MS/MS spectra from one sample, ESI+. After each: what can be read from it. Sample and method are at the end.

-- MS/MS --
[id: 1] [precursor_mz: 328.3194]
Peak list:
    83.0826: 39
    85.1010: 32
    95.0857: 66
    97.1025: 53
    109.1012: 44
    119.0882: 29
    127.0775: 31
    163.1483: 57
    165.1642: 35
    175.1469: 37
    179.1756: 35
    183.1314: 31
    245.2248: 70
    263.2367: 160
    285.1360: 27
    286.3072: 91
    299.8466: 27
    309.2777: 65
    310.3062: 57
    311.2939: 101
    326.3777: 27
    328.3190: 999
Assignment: The ion is C20H42NO2+. Observed at 592 s.

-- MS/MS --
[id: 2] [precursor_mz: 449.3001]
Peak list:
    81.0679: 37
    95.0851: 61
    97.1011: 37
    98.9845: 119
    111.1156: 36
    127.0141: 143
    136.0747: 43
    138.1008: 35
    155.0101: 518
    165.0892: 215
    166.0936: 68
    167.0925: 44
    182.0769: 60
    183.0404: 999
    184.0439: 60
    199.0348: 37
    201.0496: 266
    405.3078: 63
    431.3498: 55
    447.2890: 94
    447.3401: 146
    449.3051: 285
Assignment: Tentative composition C23H46O6P+. Estimated probability 0.58. Observed at 593 s.
Peaks:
m/z 95.0851 C7H11+
m/z 98.9845 H4O4P+
m/z 127.0141 C2H8O4P+
m/z 155.0101 C3H8O5P+
m/z 165.0892 C10H13O2+
m/z 183.0404 C5H12O5P+
m/z 405.3078 C22H46O4P+ loss of CO2
m/z 449.3051 precursor
Possible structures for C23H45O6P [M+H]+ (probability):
CCCCCC=CCC=CCCCCCCCCOCC(O)COP(=O)(O)OCC (in silico), p=0.10
CCCCCCCCC=CCCCCCCCC1OCC(COP(=O)(OC)OC)O1, p=0.05
other, p=0.85

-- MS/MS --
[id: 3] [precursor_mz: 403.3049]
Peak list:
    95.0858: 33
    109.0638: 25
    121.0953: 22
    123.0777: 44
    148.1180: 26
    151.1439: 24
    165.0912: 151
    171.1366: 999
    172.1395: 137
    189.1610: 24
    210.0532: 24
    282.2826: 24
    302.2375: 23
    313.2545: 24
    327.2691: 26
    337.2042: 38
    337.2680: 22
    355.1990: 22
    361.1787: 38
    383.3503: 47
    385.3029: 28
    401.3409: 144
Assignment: Tentatively Triethylene glycol bis(2-ethylhexanoate), CCCCC(CC)C(=O)OCCOCCOCCOC(=O)C(CC)CCCC (C22H42O6, [M+H]+). Estimated probability 0.62. Observed at 595 s.
Peaks:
m/z 165.0912 C10H13O2+
m/z 171.1366 C10H19O2+
Possible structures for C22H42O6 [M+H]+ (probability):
Triethylene glycol bis(2-ethylhexanoate), CCCCC(CC)C(=O)OCCOCCOCCOC(=O)C(CC)CCCC, p=0.62
other, p=0.38

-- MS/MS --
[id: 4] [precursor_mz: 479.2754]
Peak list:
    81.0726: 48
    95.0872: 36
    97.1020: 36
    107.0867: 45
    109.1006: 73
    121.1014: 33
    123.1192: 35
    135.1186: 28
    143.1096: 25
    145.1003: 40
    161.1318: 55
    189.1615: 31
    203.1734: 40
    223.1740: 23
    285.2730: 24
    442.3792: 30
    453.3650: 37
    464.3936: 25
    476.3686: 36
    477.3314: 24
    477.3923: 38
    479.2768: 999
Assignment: Small ions: 161.1318 C12H17+, 145.1003 C11H13+, 121.1014 C9H13+, 109.1006 C8H13+, 97.1020 C7H13+. No confident formula. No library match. Observed at 598 s.

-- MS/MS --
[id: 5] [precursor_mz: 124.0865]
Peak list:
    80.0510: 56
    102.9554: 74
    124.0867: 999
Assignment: The ion is C6H10N3+. This scan alone may not settle the call. Observed at 603 s.

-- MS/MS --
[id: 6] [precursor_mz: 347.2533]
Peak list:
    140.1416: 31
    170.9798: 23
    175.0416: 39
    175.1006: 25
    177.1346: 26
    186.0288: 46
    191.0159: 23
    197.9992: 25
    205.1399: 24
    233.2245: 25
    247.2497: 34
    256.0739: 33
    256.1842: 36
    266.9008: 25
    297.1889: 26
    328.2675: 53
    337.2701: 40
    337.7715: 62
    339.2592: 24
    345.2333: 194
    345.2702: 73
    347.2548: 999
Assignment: Tentative composition C20H36NaO3+. This scan alone may not settle the call. Observed at 604 s.

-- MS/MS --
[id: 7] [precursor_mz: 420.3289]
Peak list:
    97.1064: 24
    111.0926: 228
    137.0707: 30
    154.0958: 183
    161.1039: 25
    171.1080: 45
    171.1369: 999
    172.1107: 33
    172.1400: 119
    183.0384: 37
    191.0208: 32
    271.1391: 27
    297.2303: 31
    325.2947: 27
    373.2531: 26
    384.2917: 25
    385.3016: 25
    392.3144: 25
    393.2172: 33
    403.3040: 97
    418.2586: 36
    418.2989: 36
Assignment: [M+NH4]+ of C22H42O6; probably Triethylene glycol bis(2-ethylhexanoate), CCCCC(CC)C(=O)OCCOCCOCCOC(=O)C(CC)CCCC or a near isomer. Estimated probability 0.75. Observed at 604 s.
Peaks:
m/z 171.1369 C10H19O2+
m/z 403.3040 C22H43O6+ loss of NH3
Possible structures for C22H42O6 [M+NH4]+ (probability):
Triethylene glycol bis(2-ethylhexanoate), CCCCC(CC)C(=O)OCCOCCOCCOC(=O)C(CC)CCCC, p=0.43
2-[2-(2-octanoyloxyethoxy)ethoxy]ethyl octanoate, CCCCCCCC(=O)OCCOCCOCCOC(=O)CCCCCCC, p=0.03
other, p=0.54

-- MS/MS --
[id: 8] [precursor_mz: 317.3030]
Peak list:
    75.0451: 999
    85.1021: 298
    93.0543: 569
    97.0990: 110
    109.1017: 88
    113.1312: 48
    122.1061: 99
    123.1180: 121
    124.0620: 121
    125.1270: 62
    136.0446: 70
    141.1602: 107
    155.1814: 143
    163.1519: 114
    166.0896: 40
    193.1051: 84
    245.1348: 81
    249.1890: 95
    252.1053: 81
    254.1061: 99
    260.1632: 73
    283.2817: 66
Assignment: Likely formula C19H40O3 ([M+H]+, ion C19H41O3+). This scan alone may not settle the call. Estimated probability 0.83. Observed at 606 s.
Peaks:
m/z 75.0451 C3H7O2+
m/z 85.1021 C6H13+
m/z 93.0543 C3H9O3+
m/z 109.1017 C8H13+
m/z 113.1312 C8H17+

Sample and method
Species: Mus musculus
MS platform: maXis
Treatment: high-fat diet
Time: 5 months
Strain: FVB
Antibiotics: none
Health: FVB, NASH driven HCC
Method: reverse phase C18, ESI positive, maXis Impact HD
Extract: ethanol-water (9:1)
Material: feces
Project: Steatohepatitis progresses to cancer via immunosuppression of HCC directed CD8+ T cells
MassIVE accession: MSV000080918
